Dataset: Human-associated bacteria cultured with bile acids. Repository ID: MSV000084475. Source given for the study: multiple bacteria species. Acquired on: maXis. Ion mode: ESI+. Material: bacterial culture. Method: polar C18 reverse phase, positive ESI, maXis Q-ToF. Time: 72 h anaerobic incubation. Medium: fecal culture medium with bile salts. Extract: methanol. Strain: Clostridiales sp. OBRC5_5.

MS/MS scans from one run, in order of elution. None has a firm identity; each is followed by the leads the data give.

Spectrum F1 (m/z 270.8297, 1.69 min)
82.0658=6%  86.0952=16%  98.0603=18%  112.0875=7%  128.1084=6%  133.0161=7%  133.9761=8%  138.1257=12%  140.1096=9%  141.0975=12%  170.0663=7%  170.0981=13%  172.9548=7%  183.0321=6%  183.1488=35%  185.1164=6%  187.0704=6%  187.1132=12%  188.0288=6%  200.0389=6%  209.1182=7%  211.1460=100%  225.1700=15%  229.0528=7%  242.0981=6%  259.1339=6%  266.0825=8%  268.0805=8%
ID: No confident match or formula.

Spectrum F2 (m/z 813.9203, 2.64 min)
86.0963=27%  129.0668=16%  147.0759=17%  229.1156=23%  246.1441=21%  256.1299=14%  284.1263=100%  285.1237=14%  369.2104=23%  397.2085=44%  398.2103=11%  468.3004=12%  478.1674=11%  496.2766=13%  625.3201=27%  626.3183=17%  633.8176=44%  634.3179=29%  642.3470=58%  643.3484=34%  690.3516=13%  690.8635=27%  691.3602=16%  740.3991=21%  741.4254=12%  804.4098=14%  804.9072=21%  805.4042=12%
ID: Small ions: 147.0759 C5H11N2O3+, 86.0963 C5H12N+. Possible markers: 86.0963 (leucine or isoleucine immonium).

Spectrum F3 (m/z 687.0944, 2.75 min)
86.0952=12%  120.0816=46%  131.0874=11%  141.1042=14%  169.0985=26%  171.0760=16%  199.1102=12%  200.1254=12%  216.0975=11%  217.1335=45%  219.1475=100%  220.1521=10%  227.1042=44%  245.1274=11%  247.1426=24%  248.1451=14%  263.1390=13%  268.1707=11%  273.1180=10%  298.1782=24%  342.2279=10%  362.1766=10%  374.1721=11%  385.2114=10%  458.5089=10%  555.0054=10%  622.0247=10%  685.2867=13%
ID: Small ions: 171.0760 C7H11N2O3+, 120.0816 C8H10N+. Possible markers: 120.0816 (phenylalanine immonium).

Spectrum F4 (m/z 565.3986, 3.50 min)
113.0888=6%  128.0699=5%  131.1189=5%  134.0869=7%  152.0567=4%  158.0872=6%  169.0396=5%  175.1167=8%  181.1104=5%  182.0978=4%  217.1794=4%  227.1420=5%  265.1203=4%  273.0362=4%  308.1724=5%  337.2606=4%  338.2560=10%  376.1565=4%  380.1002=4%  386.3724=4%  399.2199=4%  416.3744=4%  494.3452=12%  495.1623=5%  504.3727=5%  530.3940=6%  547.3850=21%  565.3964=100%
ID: [M+H]+ of C30H52N4O6; a weak lead is Arg-CA, CC(CCC(=O)NC(CCCNC(=N)N)C(=O)O)C1CCC2C3C(O)CC4CC(O)CCC4(C)C3CC(O)C12C or something close to it. A better scan would help confirm this.
